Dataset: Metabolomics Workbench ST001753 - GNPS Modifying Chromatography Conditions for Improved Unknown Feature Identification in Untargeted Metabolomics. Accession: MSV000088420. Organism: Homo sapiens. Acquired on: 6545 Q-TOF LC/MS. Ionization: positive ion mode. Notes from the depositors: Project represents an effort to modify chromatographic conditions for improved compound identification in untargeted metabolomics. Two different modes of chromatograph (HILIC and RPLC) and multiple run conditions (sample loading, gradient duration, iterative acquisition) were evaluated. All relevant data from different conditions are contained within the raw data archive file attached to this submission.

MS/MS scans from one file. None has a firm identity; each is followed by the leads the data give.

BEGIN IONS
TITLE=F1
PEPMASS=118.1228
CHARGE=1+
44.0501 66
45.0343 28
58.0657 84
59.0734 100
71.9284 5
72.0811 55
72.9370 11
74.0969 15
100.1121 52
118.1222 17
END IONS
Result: [M+H]+ of C6H15NO, probably N,N-Diethylethanolamine, CCN(CC)CCO. Likely class: Organonitrogen compounds. Estimated probability 0.80.
Assigned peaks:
- 118.1222: precursor
- 100.1121: C6H14N+
- 74.0969: C4H12N+
- 72.0811: C4H10N+
- 58.0657: C3H8N+
- 45.0343: C2H5O+
- 44.0501: C2H6N+
Structure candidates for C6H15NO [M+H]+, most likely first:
- N,N-Diethylethanolamine, CCN(CC)CCO, p=80%
- not listed, p=20%

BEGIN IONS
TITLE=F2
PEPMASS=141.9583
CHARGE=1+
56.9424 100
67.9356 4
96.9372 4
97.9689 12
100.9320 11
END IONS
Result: Likely inorganic or metal-containing ion. Estimated probability 0.80.

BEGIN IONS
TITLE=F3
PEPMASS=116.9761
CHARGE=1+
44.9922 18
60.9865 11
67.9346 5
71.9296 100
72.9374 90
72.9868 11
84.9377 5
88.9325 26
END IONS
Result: Likely inorganic or metal-containing ion. Estimated probability 0.80.

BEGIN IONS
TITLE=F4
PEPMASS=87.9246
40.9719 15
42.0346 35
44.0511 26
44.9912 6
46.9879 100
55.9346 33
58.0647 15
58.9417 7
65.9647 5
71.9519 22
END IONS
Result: Likely inorganic or metal-containing ion. Estimated probability 0.80.

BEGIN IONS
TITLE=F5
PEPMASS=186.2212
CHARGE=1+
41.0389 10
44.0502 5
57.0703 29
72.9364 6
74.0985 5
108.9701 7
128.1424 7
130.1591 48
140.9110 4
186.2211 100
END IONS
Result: Best ion formula, uncertain: C12H28N+. This spectrum alone may not be enough to confirm it. Estimated probability 0.84.
Assigned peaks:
- 186.2211: precursor
- 130.1591: C8H20N+
- 128.1424: C8H18N+
- 57.0703: C4H9+
- 44.0502: C2H6N+
- 41.0389: C3H5+

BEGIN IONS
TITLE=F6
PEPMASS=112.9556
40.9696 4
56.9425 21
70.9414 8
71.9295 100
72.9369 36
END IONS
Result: Likely inorganic or metal-containing ion. Estimated probability 0.80.

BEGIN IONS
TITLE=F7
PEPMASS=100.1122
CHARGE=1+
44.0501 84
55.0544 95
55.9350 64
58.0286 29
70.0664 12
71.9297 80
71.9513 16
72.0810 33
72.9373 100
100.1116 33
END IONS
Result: Ion C6H14N+, likely [M+H]+ of C6H13N; structure open.

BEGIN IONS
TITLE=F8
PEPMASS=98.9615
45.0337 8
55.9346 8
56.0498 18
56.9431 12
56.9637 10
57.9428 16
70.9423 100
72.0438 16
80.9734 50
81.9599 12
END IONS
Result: Likely inorganic or metal-containing ion. Estimated probability 0.80.

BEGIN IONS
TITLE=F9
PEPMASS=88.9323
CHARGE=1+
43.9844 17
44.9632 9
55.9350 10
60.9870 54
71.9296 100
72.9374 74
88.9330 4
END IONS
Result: Likely inorganic or metal-containing ion. Estimated probability 0.80.

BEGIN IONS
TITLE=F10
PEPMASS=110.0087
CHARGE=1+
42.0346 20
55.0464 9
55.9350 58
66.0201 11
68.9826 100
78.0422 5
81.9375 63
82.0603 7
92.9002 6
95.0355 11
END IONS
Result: Likely inorganic or metal-containing ion. Estimated probability 0.80.

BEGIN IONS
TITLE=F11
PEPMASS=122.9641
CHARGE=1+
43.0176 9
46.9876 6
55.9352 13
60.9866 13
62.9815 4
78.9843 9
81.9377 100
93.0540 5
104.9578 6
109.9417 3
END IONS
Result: Likely inorganic or metal-containing ion. Estimated probability 0.80.

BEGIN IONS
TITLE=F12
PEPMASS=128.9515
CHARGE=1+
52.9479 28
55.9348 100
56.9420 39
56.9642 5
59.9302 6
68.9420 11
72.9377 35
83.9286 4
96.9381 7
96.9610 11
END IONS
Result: Likely inorganic or metal-containing ion. Estimated probability 0.80.

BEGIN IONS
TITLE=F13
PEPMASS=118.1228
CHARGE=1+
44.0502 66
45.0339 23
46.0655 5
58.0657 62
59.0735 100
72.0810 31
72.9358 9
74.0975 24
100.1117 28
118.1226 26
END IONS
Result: [M+H]+ of C6H15NO, probably N,N-Diethylethanolamine, CCN(CC)CCO. Likely class: Organonitrogen compounds. Estimated probability 0.80.
Assigned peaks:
- 118.1226: precursor
- 100.1117: C6H14N+
- 72.0810: C4H10N+
- 58.0657: C3H8N+
- 46.0655: C2H8N+
- 45.0339: C2H5O+
- 44.0502: C2H6N+
Structure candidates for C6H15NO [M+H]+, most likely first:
- N,N-Diethylethanolamine, CCN(CC)CCO, p=80%
- not listed, p=20%

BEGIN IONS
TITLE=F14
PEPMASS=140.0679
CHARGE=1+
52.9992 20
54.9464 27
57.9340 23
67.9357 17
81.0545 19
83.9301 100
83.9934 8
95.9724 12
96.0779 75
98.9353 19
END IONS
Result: Best ion formula, uncertain: C5H11NNaO2+. This spectrum alone may not be enough to confirm it. Much of the strong signal is not assigned to this ion.

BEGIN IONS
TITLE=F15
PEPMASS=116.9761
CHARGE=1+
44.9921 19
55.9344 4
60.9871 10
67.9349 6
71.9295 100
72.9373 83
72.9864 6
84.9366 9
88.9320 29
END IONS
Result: Likely inorganic or metal-containing ion. Estimated probability 0.80.

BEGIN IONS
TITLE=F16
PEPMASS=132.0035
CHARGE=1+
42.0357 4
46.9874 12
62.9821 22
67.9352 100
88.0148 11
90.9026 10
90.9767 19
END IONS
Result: Likely inorganic or metal-containing ion. Estimated probability 0.80.

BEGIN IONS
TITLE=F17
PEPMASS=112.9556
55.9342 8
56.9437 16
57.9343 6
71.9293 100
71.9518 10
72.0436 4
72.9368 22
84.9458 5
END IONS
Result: Likely inorganic or metal-containing ion. Estimated probability 0.80.

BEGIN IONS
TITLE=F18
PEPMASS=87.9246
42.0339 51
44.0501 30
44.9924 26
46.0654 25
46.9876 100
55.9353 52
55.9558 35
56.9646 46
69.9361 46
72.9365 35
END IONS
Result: Likely inorganic or metal-containing ion. Estimated probability 0.80.

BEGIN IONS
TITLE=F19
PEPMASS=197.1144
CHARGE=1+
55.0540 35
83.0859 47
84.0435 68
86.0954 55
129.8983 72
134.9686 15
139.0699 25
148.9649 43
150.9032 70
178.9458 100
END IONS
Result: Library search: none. No confident formula. Low-mass fragments fit 86.0954 C5H12N+, 83.0859 C6H11+, 55.0540 C4H7+. Possible markers: 86.0954 (leucine or isoleucine immonium).

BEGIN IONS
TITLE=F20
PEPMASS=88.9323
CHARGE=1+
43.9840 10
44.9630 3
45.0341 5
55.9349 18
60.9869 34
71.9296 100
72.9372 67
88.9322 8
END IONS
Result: Likely inorganic or metal-containing ion. Estimated probability 0.80.

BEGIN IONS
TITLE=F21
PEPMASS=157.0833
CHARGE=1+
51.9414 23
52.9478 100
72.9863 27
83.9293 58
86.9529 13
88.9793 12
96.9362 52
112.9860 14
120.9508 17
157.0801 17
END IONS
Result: Likely inorganic or metal-containing ion. Estimated probability 0.80.

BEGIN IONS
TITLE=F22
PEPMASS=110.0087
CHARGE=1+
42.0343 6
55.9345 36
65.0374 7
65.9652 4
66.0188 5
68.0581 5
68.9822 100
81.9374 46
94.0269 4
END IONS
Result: Likely inorganic or metal-containing ion. Estimated probability 0.80.

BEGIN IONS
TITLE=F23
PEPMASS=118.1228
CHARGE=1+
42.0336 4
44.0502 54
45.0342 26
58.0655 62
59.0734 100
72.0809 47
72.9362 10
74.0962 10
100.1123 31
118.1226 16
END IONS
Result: [M+H]+ of C6H15NO, probably N,N-Diethylethanolamine, CCN(CC)CCO. Likely class: Organonitrogen compounds. Estimated probability 0.80.
Assigned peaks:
- 118.1226: precursor
- 100.1123: C6H14N+
- 74.0962: C4H12N+
- 72.0809: C4H10N+
- 58.0655: C3H8N+
- 45.0342: C2H5O+
- 44.0502: C2H6N+
- 42.0336: C2H4N+
Structure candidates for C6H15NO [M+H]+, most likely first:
- N,N-Diethylethanolamine, CCN(CC)CCO, p=80%
- not listed, p=20%

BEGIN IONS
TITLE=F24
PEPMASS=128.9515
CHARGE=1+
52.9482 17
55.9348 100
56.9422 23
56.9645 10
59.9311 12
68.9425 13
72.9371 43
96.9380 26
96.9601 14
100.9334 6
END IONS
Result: Likely inorganic or metal-containing ion. Estimated probability 0.80.

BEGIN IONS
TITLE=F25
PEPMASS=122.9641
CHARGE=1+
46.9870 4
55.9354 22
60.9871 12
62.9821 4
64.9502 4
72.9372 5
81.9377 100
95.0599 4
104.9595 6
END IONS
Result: Likely inorganic or metal-containing ion. Estimated probability 0.80.

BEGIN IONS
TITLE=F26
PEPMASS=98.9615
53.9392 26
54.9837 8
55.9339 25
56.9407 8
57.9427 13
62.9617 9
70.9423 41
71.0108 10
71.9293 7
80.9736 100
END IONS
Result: Likely inorganic or metal-containing ion. Estimated probability 0.80.

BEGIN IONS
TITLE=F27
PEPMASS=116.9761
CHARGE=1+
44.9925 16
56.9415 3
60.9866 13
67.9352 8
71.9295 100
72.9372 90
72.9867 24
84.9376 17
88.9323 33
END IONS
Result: Likely inorganic or metal-containing ion. Estimated probability 0.80.

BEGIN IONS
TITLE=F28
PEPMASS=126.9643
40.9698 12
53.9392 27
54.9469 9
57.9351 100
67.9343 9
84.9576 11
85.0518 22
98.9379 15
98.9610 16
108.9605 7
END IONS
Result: Likely inorganic or metal-containing ion. Estimated probability 0.80.

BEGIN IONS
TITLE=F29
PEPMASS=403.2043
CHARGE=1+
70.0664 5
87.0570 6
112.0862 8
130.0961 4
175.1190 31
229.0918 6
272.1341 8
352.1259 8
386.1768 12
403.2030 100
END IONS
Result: Tentatively Asn-Asn-Arg, NC(=O)CC(N)C(=O)NC(CC(N)=O)C(=O)NC(CCCN=C(N)N)C(=O)O or a related isomer (C14H26N8O6, [M+H]+). Likely class: Polypeptides. Estimated probability 0.57.
Assigned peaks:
- 403.2030: precursor
- 386.1768: C14H24N7O6+
- 272.1341: C10H18N5O4+
- 229.0918: C8H13N4O4+
- 175.1190: C6H15N4O2+
- 112.0862: C5H10N3+
Structure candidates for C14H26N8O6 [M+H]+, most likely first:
- Asn-Asn-Arg, NC(=O)CC(N)C(=O)NC(CC(N)=O)C(=O)NC(CCCN=C(N)N)C(=O)O, p=57%
- not listed, p=43%

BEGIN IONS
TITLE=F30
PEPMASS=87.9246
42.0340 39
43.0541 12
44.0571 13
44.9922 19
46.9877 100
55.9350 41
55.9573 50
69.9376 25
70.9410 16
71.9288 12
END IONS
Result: Likely inorganic or metal-containing ion. Estimated probability 0.80.
